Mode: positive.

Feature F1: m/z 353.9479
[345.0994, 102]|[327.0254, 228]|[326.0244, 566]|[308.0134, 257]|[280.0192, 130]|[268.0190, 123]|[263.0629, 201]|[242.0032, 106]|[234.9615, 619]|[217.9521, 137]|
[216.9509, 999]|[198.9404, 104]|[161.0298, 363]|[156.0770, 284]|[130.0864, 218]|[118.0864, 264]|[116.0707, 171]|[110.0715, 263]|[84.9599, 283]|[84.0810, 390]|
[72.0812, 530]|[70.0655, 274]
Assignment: By mass alone: 130.0864 C6H12NO2+, 118.0864 C5H12NO2+, 116.0707 C5H10NO2+, 110.0715 C5H8N3+, 84.0810 C5H10N+, 72.0812 C4H10N+, 70.0655 C4H8N+. Often a marker: 110.0715 (histidine immonium), 84.0810 (lysine or pipecolate immonium), 70.0655 (proline immonium); isomers are possible. No formula scored well. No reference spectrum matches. tR 15 s.

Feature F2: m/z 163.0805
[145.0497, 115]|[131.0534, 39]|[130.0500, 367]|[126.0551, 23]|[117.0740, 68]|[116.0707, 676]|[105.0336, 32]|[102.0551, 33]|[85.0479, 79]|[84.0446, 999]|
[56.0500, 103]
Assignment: No formula scored well. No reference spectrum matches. tR 19 s.

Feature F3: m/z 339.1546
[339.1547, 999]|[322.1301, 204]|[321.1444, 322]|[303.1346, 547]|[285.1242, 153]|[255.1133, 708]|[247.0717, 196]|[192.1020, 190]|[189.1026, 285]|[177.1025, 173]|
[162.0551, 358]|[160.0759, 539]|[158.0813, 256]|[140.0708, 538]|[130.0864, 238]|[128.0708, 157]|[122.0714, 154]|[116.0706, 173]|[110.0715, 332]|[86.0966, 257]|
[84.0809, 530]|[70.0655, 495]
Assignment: Losses from the precursor: H2O to 321.1444, 2 H2O to 303.1346, 3 H2O to 285.1242, C6H10O5 to 177.1025. Formula candidates: C16H23N2O6+ (87% of fragment height). Top candidate: [M+H]+ of C16H22N2O6. Assuming C16H23N2O6+: fragment formulas: 322.1301 C16H20NO6+, 321.1444 C16H21N2O5+, 303.1346 C16H19N2O4+, 285.1242 C16H17N2O3+, 255.1133 C15H15N2O2+, 192.1020 C11H14NO2+, 189.1026 C11H13N2O+, 177.1025 C10H13N2O+, 162.0551 C9H8NO2+, 160.0759 C10H10NO+, 158.0813 C7H12NO3+, 140.0708 C7H10NO2+, 130.0864 C6H12NO2+, 128.0708 C6H10NO2+, 116.0706 C5H10NO2+, 86.0966 C5H12N+, 84.0809 C5H10N+, 70.0655 C4H8N+. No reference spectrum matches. tR 37 s.

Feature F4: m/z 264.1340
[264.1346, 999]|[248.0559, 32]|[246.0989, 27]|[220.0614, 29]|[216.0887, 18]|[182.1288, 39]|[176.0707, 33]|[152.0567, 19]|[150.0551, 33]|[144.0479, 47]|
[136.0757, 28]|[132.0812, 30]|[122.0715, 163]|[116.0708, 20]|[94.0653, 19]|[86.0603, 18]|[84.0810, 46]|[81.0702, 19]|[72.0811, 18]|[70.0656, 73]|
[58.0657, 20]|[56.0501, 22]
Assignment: By mass alone: 136.0757 C8H10NO+, 132.0812 C9H10N+, 122.0715 C6H8N3+, 116.0708 C5H10NO2+, 94.0653 C6H8N+, 86.0603 C4H8NO+, 84.0810 C5H10N+, 81.0702 C6H9+, 72.0811 C4H10N+, 70.0656 C4H8N+, 58.0657 C3H8N+, 56.0501 C3H6N+. Often a marker: 136.0757 (tyrosine immonium), 84.0810 (lysine or pipecolate immonium), 70.0656 (proline immonium); isomers are possible. No formula scored well. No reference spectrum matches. tR 41 s.

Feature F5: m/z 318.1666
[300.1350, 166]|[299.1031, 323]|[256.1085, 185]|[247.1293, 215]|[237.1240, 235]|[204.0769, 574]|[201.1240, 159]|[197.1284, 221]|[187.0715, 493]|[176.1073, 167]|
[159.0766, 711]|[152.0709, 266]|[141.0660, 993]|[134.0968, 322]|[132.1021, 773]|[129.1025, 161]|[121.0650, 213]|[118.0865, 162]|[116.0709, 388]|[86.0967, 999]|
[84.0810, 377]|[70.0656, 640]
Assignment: Ion formula probably C13H24N3O6+. (p = 0.73). tR 54 s.
Chance of each structure for C13H23N3O6 [M+H]+: Gly-Glu-Leu, CC(C)CC(NC(=O)C(CCC(=O)O)NC(=O)CN)C(=O)O: 17%; Asp-Ala-Ile, CCC(C)C(NC(=O)C(C)NC(=O)C(N)CC(=O)O)C(=O)O: 9%; Ala-Asp-Leu, CC(C)CC(NC(=O)C(CC(=O)O)NC(=O)C(C)N)C(=O)O: 5%; Gly-Glu-Ile, CCC(C)C(NC(=O)C(CCC(=O)O)NC(=O)CN)C(=O)O: 4%; Ala-Asp-Ile, CCC(C)C(NC(=O)C(CC(=O)O)NC(=O)C(C)N)C(=O)O: 4%; something else: 61%
Peaks: 70.0656 C4H8N+; 84.0810 C5H10N+; 86.0967 C5H12N+; 116.0709 C5H10NO2+; 118.0865 C5H12NO2+; 121.0650 C8H9O+; 129.1025 C6H13N2O+; 132.1021 C6H14NO2+; 134.0968 C9H12N+; 141.0660 C6H9N2O2+; 152.0709 C8H10NO2+; 159.0766 C6H11N2O3+; 176.1073 C11H14NO+; 187.0715 C7H11N2O4+; 197.1284 C10H17N2O2+; 201.1240 C9H17N2O3+; 204.0769 C10H10N3O2+; 237.1240 C12H17N2O3+ (loss of CH7NO3); 247.1293 C10H19N2O5+ (loss of C3H5NO)

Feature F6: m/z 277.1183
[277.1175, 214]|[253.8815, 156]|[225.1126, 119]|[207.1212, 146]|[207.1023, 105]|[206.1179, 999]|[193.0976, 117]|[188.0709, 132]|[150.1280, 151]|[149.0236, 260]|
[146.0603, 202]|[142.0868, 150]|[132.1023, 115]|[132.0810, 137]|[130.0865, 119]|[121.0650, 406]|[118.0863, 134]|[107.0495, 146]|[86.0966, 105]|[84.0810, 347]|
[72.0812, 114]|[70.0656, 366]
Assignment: Ion formula probably C14H17N2O4+. (p = 0.55). tR 59 s.
Peaks: 70.0656 C4H8N+; 72.0812 C4H10N+; 84.0810 C5H10N+; 86.0966 C5H12N+; 107.0495 C7H7O+; 118.0863 C5H12NO2+; 121.0650 C8H9O+; 130.0865 C6H12NO2+; 132.0810 C9H10N+; 142.0868 C7H12NO2+; 146.0603 C9H8NO+; 149.0236 C8H5O3+; 188.0709 C11H10NO2+ (loss of C3H7NO2); 193.0976 C10H13N2O2+ (loss of C4H4O2); 206.1179 C12H16NO2+ (loss of C2HNO2); 207.1023 C12H15O3+ (loss of C2H2N2O); 277.1175 precursor

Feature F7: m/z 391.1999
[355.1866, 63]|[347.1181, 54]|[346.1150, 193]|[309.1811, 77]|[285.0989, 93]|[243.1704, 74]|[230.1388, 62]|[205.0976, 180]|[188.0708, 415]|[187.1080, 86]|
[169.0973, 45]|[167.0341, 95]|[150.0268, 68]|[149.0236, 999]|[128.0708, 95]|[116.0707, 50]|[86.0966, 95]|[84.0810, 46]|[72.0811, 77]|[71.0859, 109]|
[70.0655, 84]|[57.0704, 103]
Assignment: By mass alone: 128.0708 C6H10NO2+, 116.0707 C5H10NO2+, 86.0966 C5H12N+, 72.0811 C4H10N+, 71.0859 C5H11+, 70.0655 C4H8N+, 57.0704 C4H9+. No formula scored well. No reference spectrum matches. tR 63 s.

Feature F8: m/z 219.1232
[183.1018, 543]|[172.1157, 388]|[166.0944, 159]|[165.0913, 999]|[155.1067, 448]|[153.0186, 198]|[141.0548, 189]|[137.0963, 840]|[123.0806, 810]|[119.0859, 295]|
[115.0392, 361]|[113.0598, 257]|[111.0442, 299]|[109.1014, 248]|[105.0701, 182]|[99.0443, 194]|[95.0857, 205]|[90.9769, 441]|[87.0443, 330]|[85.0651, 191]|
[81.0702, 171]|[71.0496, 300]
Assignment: Losses from the precursor: 2 H2O to 183.1018, 3 H2O to 165.0913, CH2O2 + H2O to 155.1067. Formula candidates: C10H19O5+ (86% of fragment height). Top candidate: [M+H]+ of C10H18O5. Assuming C10H19O5+: peaks explained: 183.1018 C10H15O3+, 165.0913 C10H13O2+, 155.1067 C9H15O2+, 141.0548 C7H9O3+, 137.0963 C9H13O+, 123.0806 C8H11O+, 119.0859 C9H11+, 115.0392 C5H7O3+, 113.0598 C6H9O2+, 111.0442 C6H7O2+, 109.1014 C8H13+, 105.0701 C8H9+, 99.0443 C5H7O2+, 95.0857 C7H11+, 87.0443 C4H7O2+, 85.0651 C5H9O+, 81.0702 C6H9+, 71.0496 C4H7O+. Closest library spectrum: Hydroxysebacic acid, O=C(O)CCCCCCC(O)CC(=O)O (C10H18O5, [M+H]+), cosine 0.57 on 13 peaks; too weak to name it. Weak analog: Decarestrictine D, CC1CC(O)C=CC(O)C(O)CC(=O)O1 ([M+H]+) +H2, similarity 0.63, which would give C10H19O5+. tR 98 s.

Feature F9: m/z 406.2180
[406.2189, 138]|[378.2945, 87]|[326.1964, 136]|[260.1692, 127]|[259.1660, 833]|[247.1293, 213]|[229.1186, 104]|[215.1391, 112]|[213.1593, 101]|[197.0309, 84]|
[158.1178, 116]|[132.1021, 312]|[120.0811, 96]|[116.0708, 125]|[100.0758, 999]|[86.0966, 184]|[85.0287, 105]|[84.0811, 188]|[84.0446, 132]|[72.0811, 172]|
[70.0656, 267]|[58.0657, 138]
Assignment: Likely formula C17H31N3O8 ([M+H]+, ion C17H32N3O8+). (p = 0.85). tR 98 s.
Peaks: 58.0657 C3H8N+; 70.0656 C4H8N+; 72.0811 C4H10N+; 84.0446 C4H6NO+; 84.0811 C5H10N+; 85.0287 C4H5O2+; 86.0966 C5H12N+; 100.0758 C5H10NO+; 116.0708 C5H10NO2+; 120.0811 C8H10N+; 132.1021 C6H14NO2+; 158.1178 C8H16NO2+; 213.1593 C11H21N2O2+; 215.1391 C10H19N2O3+; 229.1186 C10H17N2O4+; 247.1293 C10H19N2O5+; 259.1660 C12H23N2O4+; 406.2189 precursor

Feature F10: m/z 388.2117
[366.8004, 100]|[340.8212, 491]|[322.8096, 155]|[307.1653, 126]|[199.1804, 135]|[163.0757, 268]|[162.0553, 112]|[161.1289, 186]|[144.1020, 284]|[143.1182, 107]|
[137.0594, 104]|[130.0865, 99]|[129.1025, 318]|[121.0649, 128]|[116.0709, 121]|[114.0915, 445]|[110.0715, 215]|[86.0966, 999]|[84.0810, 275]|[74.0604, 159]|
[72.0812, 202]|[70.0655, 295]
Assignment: Ion formula probably C22H30NO5+. A better scan would help confirm this. (p = 0.77). tR 105 s.
Peaks: 70.0655 C4H8N+; 72.0812 C4H10N+; 74.0604 C3H8NO+; 84.0810 C5H10N+; 86.0966 C5H12N+; 114.0915 C6H12NO+; 116.0709 C5H10NO2+; 121.0649 C8H9O+; 130.0865 C6H12NO2+; 137.0594 C8H9O2+; 144.1020 C7H14NO2+; 162.0553 C9H8NO2+; 163.0757 C10H11O2+

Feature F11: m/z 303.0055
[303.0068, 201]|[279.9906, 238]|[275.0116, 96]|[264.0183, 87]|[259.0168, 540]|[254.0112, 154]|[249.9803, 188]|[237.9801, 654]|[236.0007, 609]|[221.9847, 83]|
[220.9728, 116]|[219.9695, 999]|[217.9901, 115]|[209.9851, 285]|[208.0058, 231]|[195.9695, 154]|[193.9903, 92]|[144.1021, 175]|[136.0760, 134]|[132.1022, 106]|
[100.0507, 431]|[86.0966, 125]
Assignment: Losses from the precursor: CO2 to 259.0168. By mass alone: 100.0507 C3H6N3O+, 86.0966 C5H12N+. No formula scored well. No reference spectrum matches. tR 112 s.

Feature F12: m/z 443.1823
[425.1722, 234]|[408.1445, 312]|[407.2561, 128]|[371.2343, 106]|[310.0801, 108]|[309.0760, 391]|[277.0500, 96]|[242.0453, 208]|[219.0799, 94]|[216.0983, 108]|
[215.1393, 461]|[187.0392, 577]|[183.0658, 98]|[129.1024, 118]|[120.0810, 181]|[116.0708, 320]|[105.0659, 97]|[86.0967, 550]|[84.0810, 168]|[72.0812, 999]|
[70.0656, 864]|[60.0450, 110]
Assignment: Losses from the precursor: H2O to 425.1722, H2O + NH3 to 408.1445. Formula candidates: C23H27N2O7+ (90% of fragment height). Top candidate: [M+H]+ of C23H26N2O7. Assuming C23H27N2O7+: fragment formulas: 425.1722 C23H25N2O6+, 408.1445 C23H22NO6+, 309.0760 C18H13O5+, 242.0453 C13H8NO4+, 219.0799 C16H11O+, 215.1393 C10H19N2O3+, 187.0392 C11H7O3+, 183.0658 C9H11O4+, 129.1024 C6H13N2O+, 120.0810 C8H10N+, 116.0708 C5H10NO2+, 105.0659 C3H9N2O2+, 86.0967 C5H12N+, 84.0810 C5H10N+, 72.0812 C4H10N+, 70.0656 C4H8N+, 60.0450 C2H6NO+. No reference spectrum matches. tR 118 s.

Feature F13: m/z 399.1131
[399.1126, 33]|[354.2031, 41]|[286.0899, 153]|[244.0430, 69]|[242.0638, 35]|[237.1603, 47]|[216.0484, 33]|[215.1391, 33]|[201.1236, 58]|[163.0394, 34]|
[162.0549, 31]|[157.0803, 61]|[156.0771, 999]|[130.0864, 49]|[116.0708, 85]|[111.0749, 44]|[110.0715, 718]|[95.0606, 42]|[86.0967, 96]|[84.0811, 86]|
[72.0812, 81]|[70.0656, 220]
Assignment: By mass alone: 156.0771 C6H10N3O2+, 116.0708 C5H10NO2+, 110.0715 C5H8N3+, 86.0967 C5H12N+, 84.0811 C5H10N+, 72.0812 C4H10N+, 70.0656 C4H8N+. Often a marker: 110.0715 (histidine immonium), 70.0656 (proline immonium); isomers are possible. Formula candidates: C19H19N4O4S+ (86% of fragment height). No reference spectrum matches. tR 120 s.

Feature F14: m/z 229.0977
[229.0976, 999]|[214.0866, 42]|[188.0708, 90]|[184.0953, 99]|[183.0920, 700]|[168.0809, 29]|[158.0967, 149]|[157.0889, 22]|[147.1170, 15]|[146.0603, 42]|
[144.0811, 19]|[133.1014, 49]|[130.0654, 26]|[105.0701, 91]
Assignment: Tentatively CC1=NC(C(=O)O)Cc2c1[nH]c1ccccc21 (C13H12N2O2, [M+H]+). (p = 0.55). tR 131 s.
Chance of each structure for C13H12N2O2 [M+H]+: CC1=NC(C(=O)O)Cc2c1[nH]c1ccccc21: 55%; something else: 45%
Peaks: 105.0701 C8H9+; 133.1014 C10H13+ (loss of C3N2O2); 146.0603 C9H8NO+ (loss of C4H5NO); 158.0967 C11H12N+ (loss of C2HNO2); 168.0809 C12H10N+ (loss of CH3NO2); 183.0920 C12H11N2+ (loss of CH2O2); 188.0708 C11H10NO2+ (loss of C2H3N); 229.0976 precursor

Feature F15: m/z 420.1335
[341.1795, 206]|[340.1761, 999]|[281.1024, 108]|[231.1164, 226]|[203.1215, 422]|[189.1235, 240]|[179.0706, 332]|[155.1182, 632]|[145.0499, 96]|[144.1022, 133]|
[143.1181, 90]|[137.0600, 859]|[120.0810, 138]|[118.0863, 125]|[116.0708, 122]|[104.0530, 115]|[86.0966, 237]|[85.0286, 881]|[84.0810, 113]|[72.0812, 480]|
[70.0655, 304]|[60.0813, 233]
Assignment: Likely formula C17H25NO9S ([M+H]+, ion C17H26NO9S+). Class: Fatty Acyls. (p = 0.89). tR 133 s.
Peaks: 60.0813 C3H10N+; 70.0655 C4H8N+; 72.0812 C4H10N+; 84.0810 C5H10N+; 85.0286 C4H5O2+; 86.0966 C5H12N+; 104.0530 C4H10NS+; 116.0708 C5H10NO2+; 118.0863 C5H12NO2+; 120.0810 C8H10N+; 137.0600 C8H9O2+; 144.1022 C7H14NO2+; 145.0499 C6H9O4+; 179.0706 C10H11O3+; 281.1024 C14H17O6+; 340.1761 C17H26NO6+ (loss of SO3)

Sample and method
Source: Mus musculus
Acquired on: Q Exactive
Method: C18 positive mode DDA Q Exactive
Material: feces
Project: Maternal Infant Mouse Antibiotics
